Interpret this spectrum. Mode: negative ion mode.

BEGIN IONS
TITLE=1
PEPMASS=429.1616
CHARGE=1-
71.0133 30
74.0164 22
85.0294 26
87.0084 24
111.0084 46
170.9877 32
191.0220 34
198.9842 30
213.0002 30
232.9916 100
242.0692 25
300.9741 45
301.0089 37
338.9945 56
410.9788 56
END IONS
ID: Tentative composition C16H29O13-. Some main peaks are unassigned, so the spectrum may be mixed. The spectrum may be mixed. Retention 133 s. CE 40.

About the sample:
Source: Triticum aestivum
Instrument: Thermo Q Exactive HF-X Orbitrap
This injection: strain: Zhengmai 7698; material: grain; extract: 80% methanol; method: negative polarity, C18; cultivar: ZM7698; chromatography: Reversed phase; Thermo Hypersil GOLD C18 (100 x 2.1mm, 1.9um)
Dataset: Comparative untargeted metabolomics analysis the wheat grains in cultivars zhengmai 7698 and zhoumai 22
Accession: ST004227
